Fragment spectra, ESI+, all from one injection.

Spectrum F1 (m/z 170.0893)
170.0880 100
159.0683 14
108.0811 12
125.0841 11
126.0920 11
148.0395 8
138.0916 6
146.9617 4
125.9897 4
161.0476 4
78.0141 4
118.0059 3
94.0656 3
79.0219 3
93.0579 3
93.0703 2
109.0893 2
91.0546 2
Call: Low-mass fragments fit 108.0811 C7H10N+, 94.0656 C6H8N+, 93.0703 C7H9+.

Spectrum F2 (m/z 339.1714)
339.1706 100 C20H23N2O3+ precursor
121.0888 67 C8H11N+•
214.0868 27 C13H12NO2+ loss of C7H11NO
257.0450 21
202.0867 17 C12H12NO2+ loss of C8H11NO
120.0810 17 C8H10N+
138.0917 14 C8H12NO+
160.0760 14 C10H10NO+ loss of C10H13NO2
108.0810 13 C7H10N+
186.0554 11 C11H8NO2+ loss of C9H15NO
136.1124 10 C9H14N+
263.0319 9
321.1602 7 C20H21N2O2+ loss of H2O
134.0966 7 C9H12N+
272.0359 6
299.0555 6
152.9898 6
233.0302 6
322.1686 5
158.0603 5 C10H8NO+ loss of C10H15NO2
321.1977 5
79.0219 5
Call: Tentative composition C20H23N2O3+. (p = 0.79).

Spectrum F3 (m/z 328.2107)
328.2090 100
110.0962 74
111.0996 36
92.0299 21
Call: Tentative composition C20H27N2O2+. What was isolated is the M+1 isotope of that ion. (p = 0.73).

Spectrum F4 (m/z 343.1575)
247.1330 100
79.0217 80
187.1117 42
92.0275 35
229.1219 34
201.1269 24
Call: Formula candidates: C17H27O5S+ (86% of fragment height).

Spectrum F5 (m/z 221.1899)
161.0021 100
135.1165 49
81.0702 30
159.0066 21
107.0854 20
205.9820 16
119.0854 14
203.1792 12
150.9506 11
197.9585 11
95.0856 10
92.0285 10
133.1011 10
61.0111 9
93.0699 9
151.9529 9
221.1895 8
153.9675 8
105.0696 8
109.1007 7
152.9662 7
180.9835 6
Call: Likely formula C15H24O ([M+H]+, ion C15H25O+).

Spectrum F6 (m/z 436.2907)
268.1160 100
221.1900 89 C15H25O+
436.2906 85 C21H42NO8+ precursor
239.2005 38 C15H27O2+ loss of C6H15NO6
419.2635 28 C21H39O8+ loss of NH3
307.1226 21
222.1930 15
401.2530 14 C21H37O7+ loss of H2O + NH3
269.1154 8
240.2040 8
420.2656 6
Call: Likely formula C21H38O8 ([M+NH4]+, ion C21H42NO8+). This scan alone may not settle the call. (p = 0.92).

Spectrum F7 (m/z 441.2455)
441.2474 100 C21H38NaO8+ precursor
203.0530 8 C6H12NaO6+
263.1986 8 C15H28NaO2+ loss of C6H10O6
Call: Likely formula C21H38O8 ([M+Na]+, ion C21H38NaO8+). Another ion of the same compound would help confirm this. (p = 0.92).

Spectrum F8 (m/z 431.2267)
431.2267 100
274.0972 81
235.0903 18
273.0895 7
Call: Tentative composition C21H35O9+. Another ion of the same compound would help confirm this.
